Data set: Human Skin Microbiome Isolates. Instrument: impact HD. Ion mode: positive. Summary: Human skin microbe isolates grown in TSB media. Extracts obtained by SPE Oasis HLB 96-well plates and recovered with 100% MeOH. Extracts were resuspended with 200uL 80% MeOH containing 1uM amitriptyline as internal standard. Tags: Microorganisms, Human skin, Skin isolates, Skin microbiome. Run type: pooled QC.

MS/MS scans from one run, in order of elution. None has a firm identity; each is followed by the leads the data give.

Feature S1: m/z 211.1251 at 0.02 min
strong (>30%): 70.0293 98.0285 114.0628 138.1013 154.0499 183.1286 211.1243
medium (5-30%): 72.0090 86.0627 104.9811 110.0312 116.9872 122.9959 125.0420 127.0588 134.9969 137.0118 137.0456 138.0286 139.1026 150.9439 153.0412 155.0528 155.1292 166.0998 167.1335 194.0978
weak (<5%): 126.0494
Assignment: Losses from the precursor: CO to 183.1286. No confident formula. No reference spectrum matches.

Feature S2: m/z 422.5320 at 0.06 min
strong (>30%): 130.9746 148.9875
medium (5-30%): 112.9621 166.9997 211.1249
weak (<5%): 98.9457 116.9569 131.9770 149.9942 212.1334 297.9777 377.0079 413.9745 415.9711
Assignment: Likely inorganic or metal-containing ion.

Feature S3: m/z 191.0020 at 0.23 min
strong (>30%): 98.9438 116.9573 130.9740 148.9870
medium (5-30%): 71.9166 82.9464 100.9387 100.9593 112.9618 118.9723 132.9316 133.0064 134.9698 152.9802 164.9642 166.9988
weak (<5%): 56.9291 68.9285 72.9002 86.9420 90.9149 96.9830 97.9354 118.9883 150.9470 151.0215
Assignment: Likely inorganic or metal-containing ion.

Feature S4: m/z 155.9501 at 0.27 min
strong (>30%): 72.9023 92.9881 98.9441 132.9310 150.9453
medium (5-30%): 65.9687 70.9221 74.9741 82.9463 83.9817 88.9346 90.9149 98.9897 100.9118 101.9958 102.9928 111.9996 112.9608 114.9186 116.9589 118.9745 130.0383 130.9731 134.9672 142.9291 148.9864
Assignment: Likely inorganic or metal-containing ion.

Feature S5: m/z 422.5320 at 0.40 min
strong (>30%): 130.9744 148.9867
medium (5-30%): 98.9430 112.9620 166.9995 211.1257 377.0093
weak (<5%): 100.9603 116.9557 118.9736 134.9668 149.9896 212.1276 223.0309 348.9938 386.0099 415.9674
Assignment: Likely inorganic or metal-containing ion.

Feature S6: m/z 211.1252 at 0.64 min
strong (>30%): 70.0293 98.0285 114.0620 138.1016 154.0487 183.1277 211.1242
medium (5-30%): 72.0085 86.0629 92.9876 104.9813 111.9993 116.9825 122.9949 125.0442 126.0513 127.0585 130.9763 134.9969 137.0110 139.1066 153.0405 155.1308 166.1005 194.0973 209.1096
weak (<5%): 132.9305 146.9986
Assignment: Losses from the precursor: NH3 to 194.0973. No confident formula. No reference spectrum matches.

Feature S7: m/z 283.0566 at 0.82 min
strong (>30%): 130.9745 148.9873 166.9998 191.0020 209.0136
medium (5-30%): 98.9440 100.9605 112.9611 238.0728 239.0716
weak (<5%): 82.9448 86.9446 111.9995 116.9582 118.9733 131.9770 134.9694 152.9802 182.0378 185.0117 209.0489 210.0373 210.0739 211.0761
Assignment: Likely inorganic or metal-containing ion.

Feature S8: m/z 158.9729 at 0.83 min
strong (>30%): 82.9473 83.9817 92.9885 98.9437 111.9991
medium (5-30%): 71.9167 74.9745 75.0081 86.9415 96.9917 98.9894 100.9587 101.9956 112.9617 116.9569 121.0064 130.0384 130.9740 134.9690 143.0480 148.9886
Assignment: Likely inorganic or metal-containing ion.

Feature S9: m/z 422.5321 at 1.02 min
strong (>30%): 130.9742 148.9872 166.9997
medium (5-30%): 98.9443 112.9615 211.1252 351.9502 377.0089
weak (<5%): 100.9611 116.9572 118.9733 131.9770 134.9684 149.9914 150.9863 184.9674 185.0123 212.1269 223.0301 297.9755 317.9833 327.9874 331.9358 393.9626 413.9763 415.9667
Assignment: Likely inorganic or metal-containing ion.

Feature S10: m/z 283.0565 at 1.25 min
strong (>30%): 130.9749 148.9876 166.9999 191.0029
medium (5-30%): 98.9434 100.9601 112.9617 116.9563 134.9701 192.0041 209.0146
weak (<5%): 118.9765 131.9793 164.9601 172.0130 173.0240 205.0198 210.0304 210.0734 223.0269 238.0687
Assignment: Likely inorganic or metal-containing ion.

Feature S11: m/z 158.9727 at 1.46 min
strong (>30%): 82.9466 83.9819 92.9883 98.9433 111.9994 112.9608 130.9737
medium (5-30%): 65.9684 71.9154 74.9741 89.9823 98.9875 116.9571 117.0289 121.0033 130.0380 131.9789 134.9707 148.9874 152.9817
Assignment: Likely inorganic or metal-containing ion.

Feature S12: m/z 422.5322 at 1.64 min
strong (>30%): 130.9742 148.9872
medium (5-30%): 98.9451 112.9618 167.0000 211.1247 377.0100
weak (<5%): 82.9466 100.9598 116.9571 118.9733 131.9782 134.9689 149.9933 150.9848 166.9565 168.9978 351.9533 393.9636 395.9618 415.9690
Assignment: Likely inorganic or metal-containing ion.

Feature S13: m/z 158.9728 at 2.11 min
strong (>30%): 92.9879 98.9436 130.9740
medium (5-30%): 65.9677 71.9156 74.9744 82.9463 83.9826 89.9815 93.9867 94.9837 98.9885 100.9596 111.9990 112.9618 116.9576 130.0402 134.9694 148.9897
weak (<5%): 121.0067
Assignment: Likely inorganic or metal-containing ion.

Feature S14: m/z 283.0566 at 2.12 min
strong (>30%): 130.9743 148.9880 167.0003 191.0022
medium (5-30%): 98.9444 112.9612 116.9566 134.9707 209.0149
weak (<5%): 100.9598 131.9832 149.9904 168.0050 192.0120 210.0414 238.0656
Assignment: Likely inorganic or metal-containing ion.

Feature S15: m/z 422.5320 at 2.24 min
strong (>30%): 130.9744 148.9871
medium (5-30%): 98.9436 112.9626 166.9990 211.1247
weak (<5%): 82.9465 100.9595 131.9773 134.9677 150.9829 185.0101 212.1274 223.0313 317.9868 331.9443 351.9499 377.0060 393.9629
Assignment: Likely inorganic or metal-containing ion.

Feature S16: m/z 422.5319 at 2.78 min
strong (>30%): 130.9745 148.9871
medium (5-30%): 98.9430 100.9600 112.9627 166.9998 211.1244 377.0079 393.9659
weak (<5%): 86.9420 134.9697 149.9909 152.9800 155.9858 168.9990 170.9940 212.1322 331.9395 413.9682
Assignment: Likely inorganic or metal-containing ion.

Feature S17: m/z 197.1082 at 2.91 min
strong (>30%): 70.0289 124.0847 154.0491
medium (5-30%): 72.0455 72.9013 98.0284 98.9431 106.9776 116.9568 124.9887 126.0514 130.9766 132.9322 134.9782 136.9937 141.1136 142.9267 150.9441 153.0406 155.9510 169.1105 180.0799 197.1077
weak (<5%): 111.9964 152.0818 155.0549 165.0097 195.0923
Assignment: No confident formula. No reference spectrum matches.

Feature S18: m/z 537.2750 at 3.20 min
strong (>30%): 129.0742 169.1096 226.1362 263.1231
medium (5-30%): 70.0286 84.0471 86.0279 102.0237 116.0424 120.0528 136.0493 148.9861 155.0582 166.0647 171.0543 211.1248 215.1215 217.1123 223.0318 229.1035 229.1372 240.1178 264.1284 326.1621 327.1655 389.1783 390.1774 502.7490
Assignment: No confident formula. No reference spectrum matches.

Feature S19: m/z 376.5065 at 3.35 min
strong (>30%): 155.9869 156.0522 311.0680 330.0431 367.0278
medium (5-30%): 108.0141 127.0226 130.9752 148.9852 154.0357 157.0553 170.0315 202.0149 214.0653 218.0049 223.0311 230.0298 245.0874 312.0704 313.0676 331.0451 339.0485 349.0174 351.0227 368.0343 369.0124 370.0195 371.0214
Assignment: Likely inorganic or metal-containing ion. This scan alone may not settle the call.
